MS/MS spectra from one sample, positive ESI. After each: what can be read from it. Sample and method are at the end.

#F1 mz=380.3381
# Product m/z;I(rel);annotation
380.3386;51;precursor
363.3114;75;C20H43O5+
195.1226;100;C8H19O5+
177.1111;6;
151.0968;3;
133.0848;18;
102.1282;6;
89.0601;16;
[M+NH4]+ of C20H42O5; probably 3,6,9,12-Tetraoxatetracosan-1-ol, CCCCCCCCCCCCOCCOCCOCCOCCO or a near isomer. Likely class: Organooxygen compounds. It comes off at 1.8 min.
Chance of each structure for C20H42O5 [M+NH4]+: 3,6,9,12-Tetraoxatetracosan-1-ol, CCCCCCCCCCCCOCCOCCOCCOCCO 0.79; 2-[2-[2-[2-(3-methylundecoxy)ethoxy]ethoxy]ethoxy]ethanol, CCCCCCCCC(C)CCOCCOCCOCCOCCO 0.04; other 0.17

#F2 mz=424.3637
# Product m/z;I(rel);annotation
424.3651;81;precursor
407.3381;52;C22H47O6+
407.2603;3;
239.1493;100;C10H23O6+
195.1216;3;
177.1117;6;
151.0962;2;
133.0858;24;
89.0605;14;
[M+NH4]+ of C22H46O6; probably Laureth-5, CCCCCCCCCCCCOCCOCCOCCOCCOCCO or a near isomer. Likely class: Organooxygen compounds. It comes off at 1.8 min.
Chance of each structure for C22H46O6 [M+NH4]+: Laureth-5, CCCCCCCCCCCCOCCOCCOCCOCCOCCO 0.78; CCCCCCCCCCC(C)OCCOCCOCCOCCOCCO 0.04; other 0.18

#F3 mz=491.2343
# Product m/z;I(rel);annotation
491.2355;39;precursor
435.1700;100;C19H33O7P2+
379.1076;11;C15H25O7P2+
229.0038;35;
183.0418;17;
165.0298;8;C5H10O4P+
147.0185;2;
117.0099;3;
Tentative composition C23H41O7P2+. Likely class: Benzene and substituted derivatives. It comes off at 1.8 min.

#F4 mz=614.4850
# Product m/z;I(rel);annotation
614.4863;100;precursor
597.4587;7;C31H65O10+
532.3395;3;
473.2663;1;
415.2559;43;C18H39O10+
371.2298;2;C16H35O9+
327.2041;2;
309.1932;1;
265.1664;1;
221.1384;2;C10H21O5+
177.1113;7;C8H17O4+
133.0856;10;C6H13O3+
89.0603;4;C4H9O2+
C31H68NO10+; most likely C31H64O10 as [M+NH4]+. No structure assigned. It comes off at 1.9 min.
Chance of each structure for C31H64O10 [M+NH4]+: CCCCCCCCCCCCCOCCOCCOCCOCCOCCOCCOCCOCCOCCO 0.05; CCCCCCCC(CCCCC)OCCOCCOCCOCCOCCOCCOCCOCCOCCO 0.05; CCCCCCCCCCCC(C)OCCOCCOCCOCCOCCOCCOCCOCCOCCO (in silico) 0.03; other 0.87

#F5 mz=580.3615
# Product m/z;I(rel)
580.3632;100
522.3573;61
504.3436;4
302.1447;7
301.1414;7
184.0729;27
Tentative formulas, best first: C28H55NO9P+ 0.42. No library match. It comes off at 2.0 min.

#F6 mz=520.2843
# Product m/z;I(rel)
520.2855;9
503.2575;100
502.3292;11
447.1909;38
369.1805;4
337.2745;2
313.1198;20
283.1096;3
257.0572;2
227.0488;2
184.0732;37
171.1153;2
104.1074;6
Precursor loses NH3 to 503.2575. Fragments with one fitting formula: 104.1074 C5H14NO+. Tentative formulas, best first: C28H43NO6P+ 0.27. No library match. It comes off at 2.0 min.

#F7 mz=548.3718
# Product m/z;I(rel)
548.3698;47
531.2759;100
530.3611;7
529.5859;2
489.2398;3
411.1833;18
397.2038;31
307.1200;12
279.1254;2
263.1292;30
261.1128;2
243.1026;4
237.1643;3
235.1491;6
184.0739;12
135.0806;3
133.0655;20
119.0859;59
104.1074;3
Composition C28H55NO7P+; not identified further. It comes off at 2.0 min.

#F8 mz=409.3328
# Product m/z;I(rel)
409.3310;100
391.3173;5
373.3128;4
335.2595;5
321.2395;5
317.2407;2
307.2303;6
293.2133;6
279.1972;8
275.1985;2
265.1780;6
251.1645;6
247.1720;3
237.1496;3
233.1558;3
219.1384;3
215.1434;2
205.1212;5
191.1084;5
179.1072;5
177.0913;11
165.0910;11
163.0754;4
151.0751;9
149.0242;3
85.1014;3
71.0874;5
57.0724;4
Tentative formulas, best first: C25H45O4+ 0.73. Top candidate: [M+H]+ of C25H44O4. If C25H45O4+: main product ions: 373.3128 C25H41O2+, 335.2595 C21H35O3+, 293.2133 C18H29O3+, 279.1972 C17H27O3+, 265.1780 C16H25O3+, 251.1645 C15H23O3+, 237.1496 C14H21O3+, 219.1384 C14H19O2+, 215.1434 C15H19O+, 205.1212 C13H17O2+, 179.1072 C11H15O2+, 177.0913 C11H13O2+, 165.0910 C10H13O2+, 163.0754 C10H11O2+, 151.0751 C9H11O2+, 85.1014 C6H13+. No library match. It comes off at 2.1 min.

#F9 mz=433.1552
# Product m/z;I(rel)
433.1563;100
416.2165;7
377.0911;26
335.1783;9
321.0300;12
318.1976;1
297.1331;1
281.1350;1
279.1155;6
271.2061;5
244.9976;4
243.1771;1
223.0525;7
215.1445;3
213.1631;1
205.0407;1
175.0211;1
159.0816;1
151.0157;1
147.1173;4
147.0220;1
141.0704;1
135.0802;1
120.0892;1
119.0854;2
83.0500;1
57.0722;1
Precursor loses C4H8 to 377.0911, H3PO4 to 335.1783. Fragments with one fitting formula: 147.1173 C11H15+, 119.0854 C9H11+. No formula scored well. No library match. It comes off at 2.1 min.

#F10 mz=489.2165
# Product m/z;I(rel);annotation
489.2182;72;precursor
433.1556;60;C19H31O7P2+
377.0921;100;C15H23O7P2+
321.0283;41;C11H15O7P2+
241.0618;3;
175.0155;3;
147.0198;12;C5H8O3P+
Tentative composition C23H39O7P2+. This ion alone may not settle the call. It comes off at 2.1 min.

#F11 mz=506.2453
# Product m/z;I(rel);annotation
506.2447;29;precursor
489.2172;90;C23H39O7P2+
433.1548;75;C19H31O7P2+
377.0921;100;C15H23O7P2+
335.1777;5;C19H28O3P+
321.0298;36;C11H15O7P2+
279.1150;3;
241.0619;2;
223.0529;2;
147.0204;9;C5H8O3P+
C23H42NO7P2+; most likely C23H38O7P2 as [M+NH4]+. No structure assigned. It comes off at 2.1 min.
Chance of each structure for C23H38O7P2 [M+NH4]+: CC(C)(C)c1cc(C(C)(C)C)c(OP2OCC3(CO2)COP(=O)(O)OC3)c(C(C)(C)C)c1 (in silico) 0.18; other 0.82

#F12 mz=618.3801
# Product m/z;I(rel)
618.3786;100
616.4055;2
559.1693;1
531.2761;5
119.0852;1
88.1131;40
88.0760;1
Fragments with one fitting formula: 88.1131 C5H14N+. Tentative formulas, best first: C38H52NO6+ 0.17. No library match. It comes off at 2.1 min.

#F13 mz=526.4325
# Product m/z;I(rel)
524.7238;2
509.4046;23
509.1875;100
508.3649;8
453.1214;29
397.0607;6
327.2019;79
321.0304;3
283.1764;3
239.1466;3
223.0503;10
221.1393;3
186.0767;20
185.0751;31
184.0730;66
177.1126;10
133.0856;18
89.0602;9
Precursor loses NH3 to 509.4046. Fragments with one fitting formula: 89.0602 C4H9O2+. No formula scored well. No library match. It comes off at 2.1 min.

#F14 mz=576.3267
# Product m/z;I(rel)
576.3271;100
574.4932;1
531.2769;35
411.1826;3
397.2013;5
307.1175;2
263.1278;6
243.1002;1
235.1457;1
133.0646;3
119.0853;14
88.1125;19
Fragments with one fitting formula: 119.0853 C9H11+, 88.1125 C5H14N+. No formula scored well. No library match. It comes off at 2.1 min.

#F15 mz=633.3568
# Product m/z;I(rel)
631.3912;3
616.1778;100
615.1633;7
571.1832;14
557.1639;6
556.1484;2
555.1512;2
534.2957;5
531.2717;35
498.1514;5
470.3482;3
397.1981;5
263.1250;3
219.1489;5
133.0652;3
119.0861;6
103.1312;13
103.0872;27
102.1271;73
Fragments with one fitting formula: 119.0861 C9H11+, 103.0872 C4H11N2O+, 102.1271 C6H16N+. No formula scored well. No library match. It comes off at 2.1 min.

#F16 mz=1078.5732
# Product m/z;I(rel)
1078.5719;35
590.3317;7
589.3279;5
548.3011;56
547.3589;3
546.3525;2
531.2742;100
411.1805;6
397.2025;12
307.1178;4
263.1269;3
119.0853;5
Tentative composition C66H80NO12+. This ion alone may not settle the call. Some main peaks are unassigned, so the spectrum may be mixed. It comes off at 2.1 min.

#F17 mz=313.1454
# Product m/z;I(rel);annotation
296.2661;6;
295.2045;6;
295.1879;3;
281.2447;4;
271.9321;3;
239.0626;3;
205.0849;25;C12H13O3+
149.0235;100;C8H5O3+
133.0631;3;
121.0304;5;
91.0553;56;C7H7+
65.0372;2;
59.0615;3;
Tentatively Benzyl butyl phthalate, CCCCOC(=O)c1ccccc1C(=O)OCc1ccccc1 or a related isomer (C19H20O4, [M+H]+). A better scan would help confirm this. It comes off at 2.1 min.
Chance of each structure for C19H20O4 [M+H]+: Benzyl butyl phthalate, CCCCOC(=O)c1ccccc1C(=O)OCc1ccccc1 0.63; other 0.37

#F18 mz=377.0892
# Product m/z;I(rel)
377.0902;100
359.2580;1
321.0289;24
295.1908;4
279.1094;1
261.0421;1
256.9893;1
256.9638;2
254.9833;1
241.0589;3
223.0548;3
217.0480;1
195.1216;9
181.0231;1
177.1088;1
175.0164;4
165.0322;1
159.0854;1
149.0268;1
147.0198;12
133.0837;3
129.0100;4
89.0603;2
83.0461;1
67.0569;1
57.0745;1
Likely iron adduct ion: FeC17H23NO5+. A better scan would help confirm this. It comes off at 2.1 min.

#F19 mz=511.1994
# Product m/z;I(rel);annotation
511.2001;100;precursor
494.2435;1;
493.3484;3;
455.1349;35;C19H30NaO7P2+
185.0751;2;
184.0733;7;C9H12O4+•
104.1070;1;
C23H38NaO7P2+; most likely C23H38O7P2 as [M+Na]+. No structure assigned. This ion alone may not settle the call. It comes off at 2.2 min.

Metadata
Source: Mus musculus
Sample: material: plasma; strain: C57BL/6; time: 24 weeks of age; treatment: high-fat diet
Dataset: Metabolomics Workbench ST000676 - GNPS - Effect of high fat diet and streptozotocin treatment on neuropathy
